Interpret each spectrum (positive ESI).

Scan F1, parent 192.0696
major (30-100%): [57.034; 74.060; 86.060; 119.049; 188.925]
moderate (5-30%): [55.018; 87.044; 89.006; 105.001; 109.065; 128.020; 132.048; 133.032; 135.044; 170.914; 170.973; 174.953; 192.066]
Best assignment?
[M+H]+ of C7H13NO3S; best candidate, uncertain: 3-(2-acetamidoethylsulfanyl)propanoic acid, CC(=O)NCCSCCC(=O)O. Class: Carboxylic acids and derivatives. This scan alone may not settle the call. Confidence 0.66. Eluted at 52 s.
Peaks: 55.018 = C3H3O+; 57.034 = C3H5O+; 74.060 = C3H8NO+; 86.060 = C4H8NO+; 87.044 = C4H7O2+; 89.006 = C3H5OS+; 105.001 = C3H5O2S+; 109.065 = C7H9O+; 132.048 = C5H10NOS+; 133.032 = C5H9O2S+
Candidates for C7H13NO3S [M+H]+, with the chance of each: 66% 3-(2-acetamidoethylsulfanyl)propanoic acid, CC(=O)NCCSCCC(=O)O; 34% something else

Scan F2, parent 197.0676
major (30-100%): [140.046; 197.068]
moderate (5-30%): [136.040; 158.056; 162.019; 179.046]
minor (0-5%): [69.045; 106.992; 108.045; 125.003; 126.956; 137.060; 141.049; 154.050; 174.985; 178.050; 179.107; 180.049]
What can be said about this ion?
[M+H]+ of C7H8N4O3; best candidate, uncertain: 1,7-dimethyluric acid, Cn1c(=O)[nH]c2[nH]c(=O)n(C)c2c1=O. Confidence 0.57. Eluted at 51 s.
Peaks: 69.045 = C3H5N2+; 108.045 = C6H6NO+; 140.046 = C5H6N3O2+; 158.056 = C5H8N3O3+; 197.068 = C7H9N4O3+ (precursor)
Candidates for C7H8N4O3 [M+H]+, with the chance of each: 57% 1,7-dimethyluric acid, Cn1c(=O)[nH]c2[nH]c(=O)n(C)c2c1=O; 4% 1,9-dimethyluric acid, Cn1c(=O)[nH]c2c([nH]c(=O)n2C)c1=O; 4% 1,3-dimethyluric acid, Cn1c(=O)c2[nH]c(=O)[nH]c2n(C)c1=O; 35% something else

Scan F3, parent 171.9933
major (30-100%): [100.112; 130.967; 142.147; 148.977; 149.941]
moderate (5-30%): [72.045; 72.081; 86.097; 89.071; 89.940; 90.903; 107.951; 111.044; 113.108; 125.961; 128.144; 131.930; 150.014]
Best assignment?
Reads as inorganic or metal-containing ion. Confidence 0.80. Eluted at 55 s.

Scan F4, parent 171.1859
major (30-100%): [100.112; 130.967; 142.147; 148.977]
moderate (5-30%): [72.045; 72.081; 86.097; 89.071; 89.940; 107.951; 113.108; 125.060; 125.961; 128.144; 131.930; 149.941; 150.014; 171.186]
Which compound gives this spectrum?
Ion C10H23N2+, likely [M+H]+ of C10H22N2; structure open. Confidence 0.86. Eluted at 56 s.
Peaks: 72.081 = C4H10N+; 86.097 = C5H12N+; 100.112 = C6H14N+; 113.108 = C6H13N2+; 128.144 = C8H18N+; 171.186 = C10H23N2+ (precursor)
Candidates for C10H22N2 [M+H]+, with the chance of each: 17% N,N,N',N'-tetraethylethene-1,2-diamine, CCN(C=CN(CC)CC)CC; 83% something else

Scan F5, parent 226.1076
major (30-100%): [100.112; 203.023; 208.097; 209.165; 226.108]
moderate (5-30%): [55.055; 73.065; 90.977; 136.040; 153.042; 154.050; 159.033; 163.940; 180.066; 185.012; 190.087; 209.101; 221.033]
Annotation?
Ion C11H16NO4+, likely [M+H]+ of C11H15NO4; structure open. Eluted at 55 s.

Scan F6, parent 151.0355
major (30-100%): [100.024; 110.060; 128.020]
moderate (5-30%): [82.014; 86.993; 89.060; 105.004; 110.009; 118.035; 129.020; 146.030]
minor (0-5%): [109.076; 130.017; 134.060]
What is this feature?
Likely magnesium adduct ion: MgC5H7N2O2+. This scan alone may not settle the call. Confidence 0.77. Eluted at 52 s.

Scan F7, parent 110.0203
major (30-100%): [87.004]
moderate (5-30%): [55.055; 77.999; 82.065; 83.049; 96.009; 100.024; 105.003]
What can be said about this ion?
Likely magnesium adduct ion: MgC2H4N3O+. Confidence 0.92. Eluted at 56 s.

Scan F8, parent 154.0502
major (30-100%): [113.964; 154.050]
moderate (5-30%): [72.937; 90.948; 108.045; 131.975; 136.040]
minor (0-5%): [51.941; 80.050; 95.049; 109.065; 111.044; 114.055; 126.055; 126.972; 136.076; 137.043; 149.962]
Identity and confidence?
Ion C7H8NO3+, likely [M+H]+ of C7H7NO3; structure open. Eluted at 54 s.

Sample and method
Organism: Homo sapiens
Mass spectrometer: Q Exactive
Preparation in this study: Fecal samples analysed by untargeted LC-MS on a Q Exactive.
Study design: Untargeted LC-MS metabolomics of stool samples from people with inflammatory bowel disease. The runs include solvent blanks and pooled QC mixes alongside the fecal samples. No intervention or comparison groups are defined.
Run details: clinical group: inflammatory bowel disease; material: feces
Dataset: IBD Stool Samples Metabolomics
Tags: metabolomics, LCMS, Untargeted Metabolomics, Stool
